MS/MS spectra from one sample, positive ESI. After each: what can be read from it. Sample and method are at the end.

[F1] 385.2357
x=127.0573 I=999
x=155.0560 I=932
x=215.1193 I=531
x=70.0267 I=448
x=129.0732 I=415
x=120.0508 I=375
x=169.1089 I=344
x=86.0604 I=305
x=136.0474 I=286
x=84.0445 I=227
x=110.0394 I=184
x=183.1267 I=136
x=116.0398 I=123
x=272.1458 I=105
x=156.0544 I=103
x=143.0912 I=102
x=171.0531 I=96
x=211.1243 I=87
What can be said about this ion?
By mass alone: 86.0604 C4H8NO+, 84.0445 C4H6NO+. No formula scored well. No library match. RT = 2.6 min

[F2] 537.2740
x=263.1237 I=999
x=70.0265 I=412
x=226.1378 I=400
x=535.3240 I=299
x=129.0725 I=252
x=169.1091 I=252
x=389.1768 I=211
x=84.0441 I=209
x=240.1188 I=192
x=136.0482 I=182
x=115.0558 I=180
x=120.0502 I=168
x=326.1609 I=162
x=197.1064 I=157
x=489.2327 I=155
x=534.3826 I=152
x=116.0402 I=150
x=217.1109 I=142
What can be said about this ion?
By mass alone: 84.0441 C4H6NO+. No formula scored well. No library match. RT = 4.4 min

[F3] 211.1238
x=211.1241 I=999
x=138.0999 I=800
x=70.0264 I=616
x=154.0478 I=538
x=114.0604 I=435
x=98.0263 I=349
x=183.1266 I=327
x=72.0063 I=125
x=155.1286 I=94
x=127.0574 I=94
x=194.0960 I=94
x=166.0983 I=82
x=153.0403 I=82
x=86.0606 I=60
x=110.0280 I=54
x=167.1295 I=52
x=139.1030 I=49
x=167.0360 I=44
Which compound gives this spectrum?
Neutral losses: NH3 to 194.0960. No formula scored well. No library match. RT = 2.7 min

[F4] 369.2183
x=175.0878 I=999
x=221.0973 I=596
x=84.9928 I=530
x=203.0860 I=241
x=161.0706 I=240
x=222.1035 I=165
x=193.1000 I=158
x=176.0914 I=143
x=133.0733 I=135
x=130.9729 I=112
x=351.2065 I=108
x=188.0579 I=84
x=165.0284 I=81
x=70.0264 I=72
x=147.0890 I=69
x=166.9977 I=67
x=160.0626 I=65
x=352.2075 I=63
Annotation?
Neutral losses: H2O to 351.2065. No formula scored well. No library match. RT = 4.3 min

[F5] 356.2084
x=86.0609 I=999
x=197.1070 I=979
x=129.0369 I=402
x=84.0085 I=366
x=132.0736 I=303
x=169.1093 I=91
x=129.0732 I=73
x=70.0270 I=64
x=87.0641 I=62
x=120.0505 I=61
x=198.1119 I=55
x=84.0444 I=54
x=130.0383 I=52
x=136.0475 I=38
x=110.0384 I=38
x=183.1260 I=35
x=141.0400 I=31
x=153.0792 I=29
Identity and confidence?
By mass alone: 84.0444 C4H6NO+, 84.0085 C3H2NO2+. No formula scored well. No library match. RT = 3.1 min

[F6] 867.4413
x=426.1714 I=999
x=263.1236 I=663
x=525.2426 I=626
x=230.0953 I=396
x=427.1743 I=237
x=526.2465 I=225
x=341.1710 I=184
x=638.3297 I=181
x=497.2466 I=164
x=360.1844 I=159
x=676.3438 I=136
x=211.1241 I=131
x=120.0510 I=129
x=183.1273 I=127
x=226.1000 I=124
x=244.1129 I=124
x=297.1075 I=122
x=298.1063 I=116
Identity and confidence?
No formula scored well. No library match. RT = 3.3 min

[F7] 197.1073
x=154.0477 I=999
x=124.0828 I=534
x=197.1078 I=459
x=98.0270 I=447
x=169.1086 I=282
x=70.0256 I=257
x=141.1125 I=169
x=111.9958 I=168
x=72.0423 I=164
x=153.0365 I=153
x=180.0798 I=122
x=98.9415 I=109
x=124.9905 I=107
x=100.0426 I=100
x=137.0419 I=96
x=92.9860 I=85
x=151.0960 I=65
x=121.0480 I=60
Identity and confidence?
Neutral losses: NH3 to 180.0798. No formula scored well. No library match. RT = 4.0 min

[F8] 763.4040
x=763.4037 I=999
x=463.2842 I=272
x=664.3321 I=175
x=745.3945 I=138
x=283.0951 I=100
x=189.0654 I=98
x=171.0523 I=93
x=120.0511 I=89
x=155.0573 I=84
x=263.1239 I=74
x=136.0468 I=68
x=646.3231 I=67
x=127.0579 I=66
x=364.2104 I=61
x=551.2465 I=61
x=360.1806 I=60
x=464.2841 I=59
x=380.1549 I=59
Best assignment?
No formula scored well. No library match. RT = 4.0 min

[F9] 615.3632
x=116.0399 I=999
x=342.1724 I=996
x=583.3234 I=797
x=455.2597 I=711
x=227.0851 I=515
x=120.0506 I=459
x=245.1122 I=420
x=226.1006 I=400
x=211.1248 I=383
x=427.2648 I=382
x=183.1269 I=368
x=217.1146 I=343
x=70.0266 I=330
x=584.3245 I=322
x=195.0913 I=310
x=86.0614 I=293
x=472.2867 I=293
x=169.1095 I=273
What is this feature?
No formula scored well. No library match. RT = 3.7 min

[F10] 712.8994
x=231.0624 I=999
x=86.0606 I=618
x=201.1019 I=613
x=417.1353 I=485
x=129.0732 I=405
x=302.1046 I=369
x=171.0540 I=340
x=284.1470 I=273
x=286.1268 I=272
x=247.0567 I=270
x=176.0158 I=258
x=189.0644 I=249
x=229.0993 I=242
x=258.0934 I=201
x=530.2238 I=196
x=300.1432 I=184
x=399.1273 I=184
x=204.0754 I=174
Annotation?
By mass alone: 86.0606 C4H8NO+. No formula scored well. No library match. RT = 4.4 min

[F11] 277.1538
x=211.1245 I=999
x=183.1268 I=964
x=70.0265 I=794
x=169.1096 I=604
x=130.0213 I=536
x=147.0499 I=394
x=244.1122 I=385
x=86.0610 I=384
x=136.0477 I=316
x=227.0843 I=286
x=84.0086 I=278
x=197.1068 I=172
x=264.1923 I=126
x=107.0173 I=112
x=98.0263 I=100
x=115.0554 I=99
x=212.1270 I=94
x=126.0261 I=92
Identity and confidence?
By mass alone: 84.0086 C3H2NO2+. No formula scored well. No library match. RT = 2.6 min

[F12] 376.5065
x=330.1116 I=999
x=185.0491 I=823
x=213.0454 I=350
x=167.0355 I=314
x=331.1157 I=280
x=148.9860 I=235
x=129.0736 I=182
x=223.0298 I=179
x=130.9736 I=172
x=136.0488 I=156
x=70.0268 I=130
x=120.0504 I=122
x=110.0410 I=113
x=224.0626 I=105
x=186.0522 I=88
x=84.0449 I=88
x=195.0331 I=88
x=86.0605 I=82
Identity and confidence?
Reads as inorganic or metal-containing ion. This scan alone may not settle the call. RT = 4.1 min

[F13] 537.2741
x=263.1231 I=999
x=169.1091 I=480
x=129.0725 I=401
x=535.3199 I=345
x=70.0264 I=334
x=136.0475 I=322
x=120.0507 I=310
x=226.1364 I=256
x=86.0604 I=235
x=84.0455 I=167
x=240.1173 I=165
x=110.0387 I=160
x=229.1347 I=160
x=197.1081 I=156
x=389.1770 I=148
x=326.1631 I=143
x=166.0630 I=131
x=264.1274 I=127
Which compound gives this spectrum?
By mass alone: 86.0604 C4H8NO+. No formula scored well. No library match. RT = 4.1 min

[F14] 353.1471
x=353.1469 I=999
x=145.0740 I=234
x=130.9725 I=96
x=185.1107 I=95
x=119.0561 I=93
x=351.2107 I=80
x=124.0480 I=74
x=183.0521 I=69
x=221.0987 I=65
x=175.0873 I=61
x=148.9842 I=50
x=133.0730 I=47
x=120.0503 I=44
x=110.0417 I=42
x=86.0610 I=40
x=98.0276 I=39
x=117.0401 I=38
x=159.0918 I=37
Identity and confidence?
Tentative composition C18H22N2NaO4+. This scan alone may not settle the call. RT = 4.2 min

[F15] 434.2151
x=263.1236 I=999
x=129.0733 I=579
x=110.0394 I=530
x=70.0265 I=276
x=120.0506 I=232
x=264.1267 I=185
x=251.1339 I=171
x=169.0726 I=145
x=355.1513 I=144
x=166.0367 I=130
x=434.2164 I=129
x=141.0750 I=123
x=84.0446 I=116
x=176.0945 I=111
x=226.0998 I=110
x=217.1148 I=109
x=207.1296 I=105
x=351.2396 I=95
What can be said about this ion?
By mass alone: 84.0446 C4H6NO+. No formula scored well. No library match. RT = 2.8 min

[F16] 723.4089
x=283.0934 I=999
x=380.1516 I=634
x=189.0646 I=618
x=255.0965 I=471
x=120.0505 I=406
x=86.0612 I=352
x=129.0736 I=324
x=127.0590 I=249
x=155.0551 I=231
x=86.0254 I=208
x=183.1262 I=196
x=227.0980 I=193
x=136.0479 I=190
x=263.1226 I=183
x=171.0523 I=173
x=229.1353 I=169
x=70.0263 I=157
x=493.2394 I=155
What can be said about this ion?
No formula scored well. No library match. RT = 4.0 min

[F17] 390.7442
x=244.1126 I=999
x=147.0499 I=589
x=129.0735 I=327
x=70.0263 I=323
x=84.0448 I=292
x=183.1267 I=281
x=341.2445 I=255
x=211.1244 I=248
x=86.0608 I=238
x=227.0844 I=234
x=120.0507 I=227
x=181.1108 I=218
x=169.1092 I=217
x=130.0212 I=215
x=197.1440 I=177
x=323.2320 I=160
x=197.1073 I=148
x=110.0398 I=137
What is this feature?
By mass alone: 84.0448 C4H6NO+. No formula scored well. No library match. RT = 2.7 min

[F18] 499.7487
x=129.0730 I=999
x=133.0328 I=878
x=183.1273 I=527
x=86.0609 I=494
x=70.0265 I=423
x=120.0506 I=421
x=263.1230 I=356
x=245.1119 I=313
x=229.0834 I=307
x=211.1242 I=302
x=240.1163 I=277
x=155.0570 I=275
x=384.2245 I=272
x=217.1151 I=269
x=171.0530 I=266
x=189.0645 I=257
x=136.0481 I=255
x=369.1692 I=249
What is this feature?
No formula scored well. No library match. RT = 2.8 min

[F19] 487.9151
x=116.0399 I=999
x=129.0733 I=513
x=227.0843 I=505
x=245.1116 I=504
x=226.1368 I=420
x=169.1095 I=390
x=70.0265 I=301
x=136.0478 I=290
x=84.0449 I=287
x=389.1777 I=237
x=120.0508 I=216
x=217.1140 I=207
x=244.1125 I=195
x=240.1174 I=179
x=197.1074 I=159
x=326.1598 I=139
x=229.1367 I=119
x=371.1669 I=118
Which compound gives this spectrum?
By mass alone: 84.0449 C4H6NO+. No formula scored well. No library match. RT = 2.9 min

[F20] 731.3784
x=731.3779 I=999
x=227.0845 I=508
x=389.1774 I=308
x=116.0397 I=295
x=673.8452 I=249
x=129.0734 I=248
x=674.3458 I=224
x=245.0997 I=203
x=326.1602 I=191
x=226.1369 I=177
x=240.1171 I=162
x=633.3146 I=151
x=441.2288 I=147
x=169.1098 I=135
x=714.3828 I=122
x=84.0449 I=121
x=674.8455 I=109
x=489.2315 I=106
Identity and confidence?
By mass alone: 84.0449 C4H6NO+. No formula scored well. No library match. RT = 2.9 min

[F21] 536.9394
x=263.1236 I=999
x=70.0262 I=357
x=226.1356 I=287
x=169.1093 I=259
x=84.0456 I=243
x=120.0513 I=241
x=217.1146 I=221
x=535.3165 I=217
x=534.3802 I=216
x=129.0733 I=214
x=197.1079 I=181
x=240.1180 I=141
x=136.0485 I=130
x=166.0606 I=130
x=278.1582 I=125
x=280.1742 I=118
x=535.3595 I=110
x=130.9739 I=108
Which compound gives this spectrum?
By mass alone: 166.0606 C7H8N3O2+. No formula scored well. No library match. RT = 4.5 min

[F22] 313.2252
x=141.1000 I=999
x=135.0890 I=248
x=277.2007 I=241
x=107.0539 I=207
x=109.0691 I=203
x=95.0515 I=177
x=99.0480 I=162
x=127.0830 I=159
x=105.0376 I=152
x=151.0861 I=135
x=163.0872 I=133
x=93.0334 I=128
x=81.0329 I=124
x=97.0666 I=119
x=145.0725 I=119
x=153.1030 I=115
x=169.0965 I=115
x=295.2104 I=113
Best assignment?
By mass alone: 93.0334 C6H5O+. No formula scored well. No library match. RT = 4.1 min

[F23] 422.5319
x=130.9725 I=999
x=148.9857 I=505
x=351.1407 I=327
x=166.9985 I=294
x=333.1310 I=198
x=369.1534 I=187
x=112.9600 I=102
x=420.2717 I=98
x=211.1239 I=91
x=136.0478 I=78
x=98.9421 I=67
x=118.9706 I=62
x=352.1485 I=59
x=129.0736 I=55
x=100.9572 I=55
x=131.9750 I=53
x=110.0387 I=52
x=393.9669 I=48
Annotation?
Reads as inorganic or metal-containing ion. This scan alone may not settle the call. RT = 4.3 min

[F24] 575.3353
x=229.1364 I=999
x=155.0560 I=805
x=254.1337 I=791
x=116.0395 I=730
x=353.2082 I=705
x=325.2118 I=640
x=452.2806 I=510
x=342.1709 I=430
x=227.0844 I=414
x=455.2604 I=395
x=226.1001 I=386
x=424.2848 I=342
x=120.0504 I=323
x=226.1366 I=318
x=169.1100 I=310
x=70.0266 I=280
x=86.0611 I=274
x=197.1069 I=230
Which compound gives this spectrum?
No formula scored well. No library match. RT = 3.5 min

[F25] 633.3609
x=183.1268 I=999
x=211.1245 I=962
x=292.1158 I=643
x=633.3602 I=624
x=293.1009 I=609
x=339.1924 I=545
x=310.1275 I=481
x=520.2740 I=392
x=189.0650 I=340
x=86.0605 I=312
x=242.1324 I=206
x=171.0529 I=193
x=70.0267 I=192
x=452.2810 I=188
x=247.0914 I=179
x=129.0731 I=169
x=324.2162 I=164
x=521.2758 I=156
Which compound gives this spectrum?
By mass alone: 86.0605 C4H8NO+. No formula scored well. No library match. RT = 2.9 min

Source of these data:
Organism: Staphylococcus sp.
Acquired on: impact HD
Material: culture extract of skin isolate
Extract: SPE HLB, 100% MeOH elution
Medium: TSB
Setting: human skin isolate
Study: Human Skin Microbiome Isolates
Keywords: Microorganisms, Human skin, Skin isolates, Skin microbiome
